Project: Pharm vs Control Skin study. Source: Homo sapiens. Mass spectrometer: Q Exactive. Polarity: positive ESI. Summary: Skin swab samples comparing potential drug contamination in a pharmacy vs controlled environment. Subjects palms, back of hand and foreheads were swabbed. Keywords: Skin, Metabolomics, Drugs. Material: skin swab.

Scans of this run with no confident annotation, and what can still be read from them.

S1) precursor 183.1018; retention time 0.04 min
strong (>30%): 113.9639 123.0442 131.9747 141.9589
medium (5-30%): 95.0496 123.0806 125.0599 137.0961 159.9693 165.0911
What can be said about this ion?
Ion C10H15O3+, likely [M+H]+ of C10H14O3; structure open. Some main peaks are unassigned, so the spectrum may be mixed.

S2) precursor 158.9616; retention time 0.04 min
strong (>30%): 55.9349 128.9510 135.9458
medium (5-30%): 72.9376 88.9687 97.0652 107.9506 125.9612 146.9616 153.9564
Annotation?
Reads as inorganic or metal-containing ion. Confidence 0.80.

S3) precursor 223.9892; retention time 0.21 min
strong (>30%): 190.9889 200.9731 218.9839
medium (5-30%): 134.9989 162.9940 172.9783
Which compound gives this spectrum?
Reads as metal adduct ion. Confidence 0.58.

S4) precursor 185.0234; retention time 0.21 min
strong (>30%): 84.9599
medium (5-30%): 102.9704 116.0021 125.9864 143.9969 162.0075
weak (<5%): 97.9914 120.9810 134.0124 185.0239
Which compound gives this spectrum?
Likely calcium adduct ion: CaC5H9N2O3+. Confidence 0.93.

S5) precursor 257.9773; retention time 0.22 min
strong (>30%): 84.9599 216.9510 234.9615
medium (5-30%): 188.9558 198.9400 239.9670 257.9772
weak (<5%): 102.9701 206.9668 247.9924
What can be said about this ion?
Reads as inorganic or metal-containing ion. Confidence 0.80.

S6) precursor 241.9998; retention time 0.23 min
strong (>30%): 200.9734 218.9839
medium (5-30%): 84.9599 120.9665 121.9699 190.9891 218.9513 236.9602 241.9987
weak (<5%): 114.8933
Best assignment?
Reads as inorganic or metal-containing ion. Confidence 0.80.

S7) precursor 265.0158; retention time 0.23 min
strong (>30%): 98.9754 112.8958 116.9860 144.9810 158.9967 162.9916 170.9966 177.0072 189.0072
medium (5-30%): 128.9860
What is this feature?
Likely calcium adduct ion: CaC12H10O3Na+. Confidence 0.73.

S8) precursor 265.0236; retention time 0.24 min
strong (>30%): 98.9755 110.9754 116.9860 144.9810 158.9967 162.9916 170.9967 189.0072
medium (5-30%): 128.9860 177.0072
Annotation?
Likely calcium adduct ion: CaC7H13O8+. Confidence 0.97.

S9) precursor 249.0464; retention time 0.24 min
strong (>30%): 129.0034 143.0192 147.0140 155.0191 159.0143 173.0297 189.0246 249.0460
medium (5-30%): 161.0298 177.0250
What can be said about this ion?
Losses from the precursor: C2H4O2 to 189.0246.

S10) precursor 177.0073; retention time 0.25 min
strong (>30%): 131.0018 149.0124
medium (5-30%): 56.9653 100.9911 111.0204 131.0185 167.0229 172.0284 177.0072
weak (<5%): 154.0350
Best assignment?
Likely calcium adduct ion: CaC4H9O5+. Confidence 0.97.

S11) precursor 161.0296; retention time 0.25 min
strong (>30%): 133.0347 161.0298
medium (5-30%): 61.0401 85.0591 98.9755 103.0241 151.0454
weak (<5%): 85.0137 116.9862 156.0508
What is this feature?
Likely magnesium adduct ion: MgC4H9O5+. A better scan would help confirm this. Confidence 0.92.

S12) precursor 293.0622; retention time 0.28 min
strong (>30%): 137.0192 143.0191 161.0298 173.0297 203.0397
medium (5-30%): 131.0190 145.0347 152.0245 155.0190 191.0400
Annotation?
Candidate ion formulas, none certain: C9H13N2O9+ (54% of fragment height).

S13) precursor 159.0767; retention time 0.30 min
strong (>30%): 70.0655 [C4H8N+ (C2H3NO3 lost)] 113.0711 [C5H9N2O+ (CH2O2 lost)] 131.0191
medium (5-30%): 105.0035 112.9670 113.0084 114.0551 [C5H8NO2+ (CH3NO lost)] 115.0868 [C5H11N2O+ (CO2 lost)] 149.0297 159.0767 [C6H11N2O3+ precursor]
Identity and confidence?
Ion C6H11N2O3+, likely [M+H]+ of C6H10N2O3; structure open. Confidence 0.75.

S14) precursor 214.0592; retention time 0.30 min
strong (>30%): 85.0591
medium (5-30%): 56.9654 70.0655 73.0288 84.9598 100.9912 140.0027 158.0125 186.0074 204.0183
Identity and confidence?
The ion is C6H13KN3O3+. This ion alone may not settle the call. Some main peaks are unassigned, so the spectrum may be mixed.

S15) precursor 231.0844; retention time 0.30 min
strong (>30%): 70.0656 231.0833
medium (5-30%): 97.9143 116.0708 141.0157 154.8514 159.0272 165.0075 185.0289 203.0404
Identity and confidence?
Low-mass fragments fit 70.0656 C4H8N+. Commonly read as 70.0656 (proline immonium), though other structures fit.

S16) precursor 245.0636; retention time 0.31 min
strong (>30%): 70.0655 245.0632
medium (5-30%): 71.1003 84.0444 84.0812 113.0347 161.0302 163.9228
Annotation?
Low-mass fragments fit 113.0347 C4H5N2O2+, 84.0444 C4H6NO+, 70.0655 C4H8N+. Commonly read as 84.0444 (glutamate or glutamine fragment), 70.0655 (proline immonium), though other structures fit.

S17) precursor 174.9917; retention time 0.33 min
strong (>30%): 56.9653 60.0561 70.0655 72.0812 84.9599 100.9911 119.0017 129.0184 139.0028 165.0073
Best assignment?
Likely calcium adduct ion: CaC4H7O5+. A better scan would help confirm this. Confidence 0.91.

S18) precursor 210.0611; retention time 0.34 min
strong (>30%): 129.0185 [C5H5O4+ (CH7NO3 lost)] 147.0290 [C5H7O5+ (CH5NO2 lost)] 157.0136 [C6H5O5+ (2 H2O + NH3 lost)]
medium (5-30%): 86.0969 87.0444 [C4H7O2+] 139.0029 164.0575 164.0703 166.0870 175.0248 [C6H7O6+ (H2O + NH3 lost)]
Best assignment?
Tentatively Citric acid, O=C(O)CC(O)(CC(=O)O)C(=O)O (C6H8O7, [M+NH4]+). Confidence 0.57.
Possible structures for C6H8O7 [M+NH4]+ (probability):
  Citric acid, O=C(O)CC(O)(CC(=O)O)C(=O)O (57%)
  2-(dioxiran-3-ylmethyl)-2-hydroxybutanedioic acid, O=C(O)CC(O)(CC1OO1)C(=O)O (8%)
  1-hydroxypropane-1,1,3-tricarboxylic acid, O=C(O)CCC(O)(C(=O)O)C(=O)O (4%)
  not listed (31%)

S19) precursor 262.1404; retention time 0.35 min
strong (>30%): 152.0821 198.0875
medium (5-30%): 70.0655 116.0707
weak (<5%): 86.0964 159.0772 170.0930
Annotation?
Low-mass fragments fit 116.0707 C5H10NO2+, 70.0655 C4H8N+. Candidate ion formulas, none certain: C10H20N3O5+ (80% of fragment height).

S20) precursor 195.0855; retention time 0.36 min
strong (>30%): 83.0218 195.0857 [C6H12N4NaO2+ precursor]
medium (5-30%): 89.0598 [C4H9O2+] 92.0471 [C4H7NNa+] 103.0391 133.0863 152.0806 [C5H11N3NaO+ (HNCO lost)]
weak (<5%): 69.0338 125.0713 [C6H9N2O+ (H3N2NaO lost)] 154.0352
What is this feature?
Ion C6H12N4NaO2+, likely [M+Na]+ of C6H12N4O2; structure open. Confidence 0.72.
Possible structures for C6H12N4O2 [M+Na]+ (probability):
  NC(=O)NC1CCCN1C(N)=O (in silico) (16%)
  Crotonylidene diurea, CC1CC(NC(N)=O)NC(=O)N1 (10%)
  not listed (74%)

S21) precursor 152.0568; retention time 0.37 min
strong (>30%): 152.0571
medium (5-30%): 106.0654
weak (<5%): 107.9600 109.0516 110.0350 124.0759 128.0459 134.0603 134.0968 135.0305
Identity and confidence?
The ion is C5H6N5O+.

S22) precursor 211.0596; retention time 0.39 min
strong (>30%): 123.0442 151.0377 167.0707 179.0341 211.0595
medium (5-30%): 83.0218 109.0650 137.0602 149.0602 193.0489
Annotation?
Losses from the precursor: H2O to 193.0489, CH4O to 179.0341, CO2 to 167.0707, C2H4O2 to 151.0377. Low-mass fragments fit 167.0707 C9H11O3+, 137.0602 C8H9O2+, 123.0442 C7H7O2+, 109.0650 C7H9O+.

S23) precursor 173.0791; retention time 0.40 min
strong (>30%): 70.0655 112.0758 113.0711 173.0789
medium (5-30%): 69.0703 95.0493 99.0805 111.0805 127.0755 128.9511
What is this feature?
Low-mass fragments fit 127.0755 C7H11O2+, 113.0711 C5H9N2O+, 111.0805 C7H11O+, 99.0805 C6H11O+, 95.0493 C6H7O+, 70.0655 C4H8N+. Commonly read as 70.0655 (proline immonium), though other structures fit.

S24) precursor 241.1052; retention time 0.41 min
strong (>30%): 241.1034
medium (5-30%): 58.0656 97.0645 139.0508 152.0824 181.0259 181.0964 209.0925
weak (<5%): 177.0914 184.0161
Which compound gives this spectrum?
Low-mass fragments fit 152.0824 C7H10N3O+, 58.0656 C3H8N+.

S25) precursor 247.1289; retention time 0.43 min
strong (>30%): 72.0812 [C4H10N+ valine immonium] 84.0446 [C4H6NO+] 118.0864 [C5H12NO2+ from *NC(C(=O)O)C(C)C]
medium (5-30%): 112.0762 [C6H10NO+] 113.0599 [C6H9O2+] 130.0504 [C5H8NO3+ from *C(=O)CCC(N)C(=O)O] 169.0868 [C9H13O3+ (CH6N2O2 lost)] 184.0974 [C9H14NO3+ (CH5NO2 lost)] 230.1034 [C10H16NO5+ (NH3 lost)] 247.1310 [C10H19N2O5+ precursor]
What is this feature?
[M+H]+ of C10H18N2O5, probably gamma-glutamylvaline, CC(C)C(NC(=O)CCC(N)C(=O)O)C(=O)O. Confidence 0.70.
Possible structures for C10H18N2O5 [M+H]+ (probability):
  gamma-glutamylvaline, CC(C)C(NC(=O)CCC(N)C(=O)O)C(=O)O (70%)
  2-amino-5-[[(1S)-1-carboxybutyl]amino]-5-oxopentanoic acid, CCCC(NC(=O)CCC(N)C(=O)O)C(=O)O (4%)
  not listed (26%)

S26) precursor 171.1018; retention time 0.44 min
strong (>30%): 81.0702 [C6H9+ (C3H6O3 lost)] 83.0494 [C5H7O+ (C4H8O2 lost)] 95.0493 [C6H7O+ (C3H8O2 lost)] 109.0650 [C7H9O+ (C2H6O2 lost)] 111.0440 [C6H7O2+ (C3H8O lost)] 111.0806 [C7H11O+ (C2H4O2 lost)] 113.0598 [C6H9O2+ (C3H6O lost)] 125.0598 [C7H9O2+ (C2H6O lost)] 153.0913 [C9H13O2+ (H2O lost)]
medium (5-30%): 97.0648 [C6H9O+ (C3H6O2 lost)]
Best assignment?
Ion C9H15O3+, likely [M+H]+ of C9H14O3; structure open. Confidence 0.85.

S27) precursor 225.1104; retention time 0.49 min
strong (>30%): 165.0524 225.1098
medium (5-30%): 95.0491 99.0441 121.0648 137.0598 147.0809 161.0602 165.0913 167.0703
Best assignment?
Low-mass fragments fit 137.0598 C8H9O2+, 121.0648 C8H9O+, 99.0441 C5H7O2+, 95.0491 C6H7O+.

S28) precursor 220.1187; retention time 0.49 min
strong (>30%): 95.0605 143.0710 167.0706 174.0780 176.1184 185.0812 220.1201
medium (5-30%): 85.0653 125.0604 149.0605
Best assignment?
Losses from the precursor: H2O + NH3 to 185.0812, C2H6O to 174.0780. Low-mass fragments fit 174.0780 C8H8N5+, 95.0605 C5H7N2+, 85.0653 C5H9O+.

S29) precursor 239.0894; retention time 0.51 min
strong (>30%): 179.0681 [C8H12NaO3+ (C2H4O2 lost)] 239.0907 [C10H16NaO5+ precursor]
medium (5-30%): 89.0598 [C4H9O2+] 123.1170 163.0759 [C10H11O2+ (H5NaO3 lost)] 164.0687 166.0869 181.0478 [C7H10NaO4+ (C3H6O lost)] 207.0751 221.0798
What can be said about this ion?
Ion C10H16NaO5+, likely [M+Na]+ of C10H16O5; structure open. Confidence 0.89.

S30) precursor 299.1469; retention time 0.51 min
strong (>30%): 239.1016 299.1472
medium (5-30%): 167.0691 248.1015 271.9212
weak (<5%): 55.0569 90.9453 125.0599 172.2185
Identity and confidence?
Not annotated.
